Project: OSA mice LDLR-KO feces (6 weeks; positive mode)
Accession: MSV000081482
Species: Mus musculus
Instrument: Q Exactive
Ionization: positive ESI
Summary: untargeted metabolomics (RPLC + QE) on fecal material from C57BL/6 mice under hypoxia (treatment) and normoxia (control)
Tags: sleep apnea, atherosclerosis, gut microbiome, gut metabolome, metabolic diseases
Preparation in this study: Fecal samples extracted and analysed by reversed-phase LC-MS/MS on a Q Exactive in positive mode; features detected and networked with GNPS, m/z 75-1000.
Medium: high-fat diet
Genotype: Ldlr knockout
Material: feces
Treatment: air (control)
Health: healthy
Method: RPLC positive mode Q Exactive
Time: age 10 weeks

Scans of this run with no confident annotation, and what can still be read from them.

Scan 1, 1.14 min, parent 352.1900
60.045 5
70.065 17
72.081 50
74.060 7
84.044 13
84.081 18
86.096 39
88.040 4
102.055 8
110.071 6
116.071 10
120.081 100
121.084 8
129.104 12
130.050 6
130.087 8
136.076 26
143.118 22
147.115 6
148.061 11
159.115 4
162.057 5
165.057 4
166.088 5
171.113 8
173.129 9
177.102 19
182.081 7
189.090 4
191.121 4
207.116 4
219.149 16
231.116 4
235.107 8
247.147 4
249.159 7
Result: By mass alone: 130.050 C5H8NO3+, 120.081 C8H10N+, 116.071 C5H10NO2+, 102.055 C4H8NO2+, 86.096 C5H12N+, 84.081 C5H10N+, 84.044 C4H6NO+, 74.060 C3H8NO+, 72.081 C4H10N+, 70.065 C4H8N+, 60.045 C2H6NO+. Ranked ion formulas (unconfirmed): C14H30N3O5S+ (score 0.08, explains 92%).

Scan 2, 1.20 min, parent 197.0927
56.050 4 C3H6N+ (C6H7NO3 lost)
69.034 4 C4H5O+ (C5H8N2O2 lost)
69.071 7 C5H9+ (C4H4N2O3 lost)
70.065 24 C4H8N+ (C5H5NO3 lost)
72.081 32 C4H10N+ (C5H3NO3 lost)
74.097 30
84.081 77 C5H10N+ (C4H3NO3 lost)
85.029 9 C4H5O2+ (C5H8N2O lost)
86.096 26
87.045 10 C4H7O2+ (C5H6N2O lost)
100.077 12 C5H10NO+ (C4H3NO2 lost)
107.087 4
109.077 5 C6H9N2+ (C3H4O3 lost)
110.061 9 C6H8NO+ (C3H5NO2 lost)
120.081 77 C8H10N+ (CH3NO3 lost)
121.085 7
129.102 24
130.088 10
135.082 8
136.076 69 C8H10NO+ (CH3NO2 lost)
137.024 100 C7H5O3+ (C2H8N2 lost)
137.061 5
137.081 9
138.029 11
145.051 7
147.113 19
151.077 5
151.088 13
152.073 14
153.105 9
154.088 16
162.057 11
174.988 9
179.084 10
180.068 15
197.094 23 C9H13N2O3+ (precursor)
Result: Best ion formula, uncertain: C9H13N2O3+. Estimated probability 0.77.

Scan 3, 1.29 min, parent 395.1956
60.045 6 C2H6NO+
70.065 15 C4H8N+
72.081 60 C4H10N+
74.060 15 C3H8NO+
84.045 11 C4H6NO+
84.081 16 C5H10N+
85.029 8 C4H5O2+
86.096 61 C5H12N+
88.040 6 C3H6NO2+
102.055 10 C4H8NO2+
110.073 6
116.071 11 C5H10NO2+
120.081 100 C8H10N+
121.084 9
127.087 10 C6H11N2O+
128.107 68 C7H14NO+
129.104 11
132.104 6
136.076 26 C8H10NO+
141.102 12 C7H13N2O+
165.105 14
169.097 13 C8H13N2O2+
182.084 6
186.124 50 C8H16N3O2+
187.111 8
213.087 8 C9H13N2O4+ (C9H14N2O2 lost)
214.119 12 C9H16N3O3+ (C9H11NO3 lost)
219.153 6
233.149 17 C10H21N2O4+ (C8H6N2O2 lost)
249.124 10 C13H17N2O3+ (C5H10N2O3 lost)
249.160 7 C14H21N2O2+ (C4H6N2O4 lost)
257.149 9 C12H21N2O4+ (C6H6N2O2 lost)
275.160 34 C12H23N2O5+ (C6H4N2O lost)
276.138 6
277.122 7
311.159 8 C15H23N2O5+ (C3H4N2O lost)
Result: Best ion formula, uncertain: C18H27N4O6+. This scan alone may not settle the call. Estimated probability 0.70.

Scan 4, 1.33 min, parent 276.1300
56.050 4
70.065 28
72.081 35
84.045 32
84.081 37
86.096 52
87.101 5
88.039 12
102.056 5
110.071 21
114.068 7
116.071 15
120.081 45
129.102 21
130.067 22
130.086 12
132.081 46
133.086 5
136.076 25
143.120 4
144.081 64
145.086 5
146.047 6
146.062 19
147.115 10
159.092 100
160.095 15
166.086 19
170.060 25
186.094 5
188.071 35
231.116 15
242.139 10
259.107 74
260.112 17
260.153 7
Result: By mass alone: 132.081 C9H10N+, 120.081 C8H10N+, 116.071 C5H10NO2+, 88.039 C3H6NO2+, 86.096 C5H12N+, 84.081 C5H10N+, 84.045 C4H6NO+, 72.081 C4H10N+, 70.065 C4H8N+. Ranked ion formulas (unconfirmed): C12H19N3NaO3+ (score 0.11, explains 92%).

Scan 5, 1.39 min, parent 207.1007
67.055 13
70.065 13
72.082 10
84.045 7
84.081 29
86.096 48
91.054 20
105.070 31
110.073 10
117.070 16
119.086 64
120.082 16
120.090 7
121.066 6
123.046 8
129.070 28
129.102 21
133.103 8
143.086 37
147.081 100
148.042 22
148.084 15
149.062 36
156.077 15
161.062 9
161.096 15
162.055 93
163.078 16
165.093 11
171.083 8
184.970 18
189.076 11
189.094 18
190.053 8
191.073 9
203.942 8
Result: Neutral losses: CH2O2 to 161.096, C2H4O2 to 147.081, CH2O2 + H2O to 143.086. By mass alone: 143.086 C11H11+, 129.070 C10H9+, 121.066 C8H9O+, 119.086 C9H11+, 117.070 C9H9+, 105.070 C8H9+, 91.054 C7H7+, 86.096 C5H12N+, 84.081 C5H10N+, 84.045 C4H6NO+, 72.082 C4H10N+, 70.065 C4H8N+, 67.055 C5H7+.

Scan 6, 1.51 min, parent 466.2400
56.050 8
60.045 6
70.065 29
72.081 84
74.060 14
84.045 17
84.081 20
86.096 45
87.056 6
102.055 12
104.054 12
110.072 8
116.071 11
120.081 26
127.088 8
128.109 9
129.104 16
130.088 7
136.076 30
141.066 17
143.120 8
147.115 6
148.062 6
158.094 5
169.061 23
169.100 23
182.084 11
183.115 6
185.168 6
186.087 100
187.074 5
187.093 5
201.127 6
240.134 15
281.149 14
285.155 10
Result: By mass alone: 127.088 C6H11N2O+, 120.081 C8H10N+, 116.071 C5H10NO2+, 102.055 C4H8NO2+, 87.056 C3H7N2O+, 86.096 C5H12N+, 84.081 C5H10N+, 84.045 C4H6NO+, 74.060 C3H8NO+, 72.081 C4H10N+, 70.065 C4H8N+, 60.045 C2H6NO+, 56.050 C3H6N+.

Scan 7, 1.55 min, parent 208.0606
84.081 3
86.096 3
105.070 2
119.086 4
143.086 2
147.080 6
149.060 2
162.055 100 C9H8NO2+ (CH2O2 lost)
163.058 12
208.060 16 C10H10NO4+ (precursor)
Result: Likely formula C10H9NO4 ([M+H]+, ion C10H10NO4+). Estimated probability 0.89.

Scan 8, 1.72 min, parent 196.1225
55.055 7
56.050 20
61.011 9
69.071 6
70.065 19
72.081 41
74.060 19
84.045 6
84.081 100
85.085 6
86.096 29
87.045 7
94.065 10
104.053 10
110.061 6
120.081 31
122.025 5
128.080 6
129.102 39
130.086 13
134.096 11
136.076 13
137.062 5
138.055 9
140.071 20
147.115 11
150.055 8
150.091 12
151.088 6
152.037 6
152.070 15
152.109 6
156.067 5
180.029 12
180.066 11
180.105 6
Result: By mass alone: 134.096 C9H12N+, 120.081 C8H10N+, 86.096 C5H12N+, 74.060 C3H8NO+, 72.081 C4H10N+.

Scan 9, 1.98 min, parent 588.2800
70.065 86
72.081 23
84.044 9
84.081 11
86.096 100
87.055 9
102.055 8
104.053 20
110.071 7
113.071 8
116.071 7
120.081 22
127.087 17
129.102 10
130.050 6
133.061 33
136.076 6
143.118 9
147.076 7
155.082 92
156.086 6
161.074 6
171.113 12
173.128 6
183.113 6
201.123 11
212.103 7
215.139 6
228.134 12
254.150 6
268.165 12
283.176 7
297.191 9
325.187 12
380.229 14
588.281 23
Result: By mass alone: 130.050 C5H8NO3+, 120.081 C8H10N+, 116.071 C5H10NO2+, 113.071 C5H9N2O+, 102.055 C4H8NO2+, 87.055 C3H7N2O+, 86.096 C5H12N+, 84.081 C5H10N+, 84.044 C4H6NO+, 72.081 C4H10N+, 70.065 C4H8N+.

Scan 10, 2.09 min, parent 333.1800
56.050 9 C3H6N+
69.070 7 C5H9+
70.065 41 C4H8N+
72.081 41 C4H10N+
74.060 16 C3H8NO+
84.044 16 C4H6NO+
84.081 38 C5H10N+
86.096 100 C5H12N+
87.101 8
104.053 14
110.071 21
116.071 58 C5H10NO2+
120.081 63 C8H10N+
123.044 61 C7H7O2+
127.087 27 C6H11N2O+
128.107 7 C7H14NO+
129.102 20 C6H13N2O+
130.087 11 C6H12NO2+
132.102 10 C6H14NO2+
136.064 31
136.078 15
137.062 9
147.113 11 C6H15N2O2+ (C12H10O2 lost)
148.064 6
149.060 10 C9H9O2+ (C9H16N2O2 lost)
161.060 11 C10H9O2+ (C8H16N2O2 lost)
170.063 9
173.129 19 C8H17N2O2+ (C10H8O2 lost)
175.077 7
175.092 19
191.121 18
201.124 22 C9H17N2O3+ (C9H8O lost)
209.104 6
229.158 7 C16H21O+ (C2H4N2O3 lost)
279.101 6
297.112 17
Result: Best ion formula, uncertain: C18H25N2O4+. Estimated probability 0.54.

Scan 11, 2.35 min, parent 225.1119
91.054 12 C7H7+ (C5H10O4 lost)
105.070 4 C8H9+ (C4H8O4 lost)
107.085 5 C8H11+ (C4H6O4 lost)
109.028 2
110.071 2
117.070 7 C9H9+ (C3H8O4 lost)
119.086 100 C9H11+ (C3H6O4 lost)
120.081 3
120.089 11
121.101 6 C9H13+ (C3H4O4 lost)
125.060 7 C7H9O2+ (C5H8O2 lost)
131.086 2
133.101 24 C10H13+ (C2H4O4 lost)
134.105 3
137.096 29 C9H13O+ (C3H4O3 lost)
138.100 3
143.086 3
145.101 4
147.080 7 C10H11O+ (C2H6O3 lost)
149.096 9 C10H13O+ (C2H4O3 lost)
161.096 34 C11H13O+ (CH2O2 + H2O lost)
162.099 5
163.112 4 C11H15O+ (CH2O3 lost)
165.091 30 C10H13O2+ (C2H4O2 lost)
166.095 4
167.107 8 C10H15O2+ (C2H2O2 lost)
179.107 37 C11H15O2+ (CH2O2 lost)
180.110 6
189.091 7 C12H13O2+ (2 H2O lost)
191.107 3
207.102 4
Result: Likely formula C12H16O4 ([M+H]+, ion C12H17O4+). Estimated probability 0.71.

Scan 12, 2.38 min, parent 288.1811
56.050 6 C3H6N+
67.055 10 C5H7+
69.070 14 C5H9+
70.065 39 C4H8N+
72.081 34 C4H10N+
74.061 7 C3H8NO+
81.070 18 C6H9+
84.044 19 C4H6NO+
84.081 72 C5H10N+
86.097 100 C5H12N+
93.071 11 C7H9+ (C7H17NO5 lost)
95.086 11 C7H11+ (C7H15NO5 lost)
105.071 13 C8H9+ (C6H17NO5 lost)
107.049 17 C7H7O+ (C7H19NO4 lost)
107.086 8 C8H11+ (C6H15NO5 lost)
110.071 16
116.072 16 C5H10NO2+ (C9H16O3 lost)
120.081 41 C8H10N+ (C6H16O5 lost)
121.066 10
121.102 9 C9H13+ (C5H13NO5 lost)
123.045 10 C7H7O2+ (C7H19NO3 lost)
123.118 10
129.103 21
130.067 9 C9H8N+ (C5H18O5 lost)
130.088 14
132.103 13 C6H14NO2+ (C8H12O3 lost)
133.103 11
143.120 9
147.117 11 C11H15+ (C3H11NO5 lost)
150.092 28 C9H12NO+ (C5H14O4 lost)
193.125 11
211.135 9
228.997 24
244.101 9
248.096 12
251.164 20
Result: Best ion formula, uncertain: C14H26NO5+. Estimated probability 0.78.

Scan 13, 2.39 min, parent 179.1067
91.054 19 C7H7+ (C4H8O2 lost)
105.070 5 C8H9+ (C3H6O2 lost)
117.070 5 C9H9+ (C2H6O2 lost)
119.086 100 C9H11+ (C2H4O2 lost)
120.089 12
121.101 5 C9H13+ (C2H2O2 lost)
133.101 26 C10H13+ (CH2O2 lost)
134.105 3
137.096 12 C9H13O+ (C2H2O lost)
161.096 11 C11H13O+ (H2O lost)
179.107 16 C11H15O2+ (precursor)
Result: Likely formula C11H14O2 ([M+H]+, ion C11H15O2+). Estimated probability 0.78.

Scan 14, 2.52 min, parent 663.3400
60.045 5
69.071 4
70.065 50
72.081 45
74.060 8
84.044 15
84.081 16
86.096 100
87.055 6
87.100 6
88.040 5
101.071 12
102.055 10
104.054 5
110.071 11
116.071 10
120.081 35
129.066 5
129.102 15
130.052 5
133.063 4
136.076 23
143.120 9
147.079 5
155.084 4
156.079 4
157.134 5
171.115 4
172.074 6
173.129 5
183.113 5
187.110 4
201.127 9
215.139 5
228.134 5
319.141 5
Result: By mass alone: 120.081 C8H10N+, 116.071 C5H10NO2+, 102.055 C4H8NO2+, 101.071 C4H9N2O+, 87.055 C3H7N2O+, 86.096 C5H12N+, 84.081 C5H10N+, 84.044 C4H6NO+, 74.060 C3H8NO+, 72.081 C4H10N+, 70.065 C4H8N+.

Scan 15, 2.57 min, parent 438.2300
56.050 4
70.065 36
72.081 59
74.060 6
84.045 13
84.081 18
86.096 100
87.100 6
101.071 4
102.055 8
104.053 5
110.071 12
116.071 14
120.081 43
129.102 14
130.086 5
132.102 7
136.076 11
143.118 9
147.044 61 C9H7O2+
147.113 5
148.047 5
183.149 4
201.055 12 C12H9O3+
201.125 5
203.118 7
204.102 60 C12H14NO2+
205.106 9
221.129 9
256.060 9
274.191 6
275.174 12
292.201 39
293.204 9
323.091 6
422.160 5
Result: Best ion formula, uncertain: C19H36NO10+. The call may need more than this one scan. Estimated probability 0.55.

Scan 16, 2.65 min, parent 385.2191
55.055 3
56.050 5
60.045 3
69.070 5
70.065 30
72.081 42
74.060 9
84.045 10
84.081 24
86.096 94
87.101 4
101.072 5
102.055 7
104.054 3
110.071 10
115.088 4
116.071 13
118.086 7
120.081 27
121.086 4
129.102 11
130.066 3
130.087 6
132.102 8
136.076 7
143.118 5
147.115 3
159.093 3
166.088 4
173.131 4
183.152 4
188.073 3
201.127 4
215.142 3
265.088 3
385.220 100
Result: By mass alone: 120.081 C8H10N+, 118.086 C5H12NO2+, 116.071 C5H10NO2+, 102.055 C4H8NO2+, 86.096 C5H12N+, 84.081 C5H10N+, 84.045 C4H6NO+, 74.060 C3H8NO+, 72.081 C4H10N+, 70.065 C4H8N+, 69.070 C5H9+.
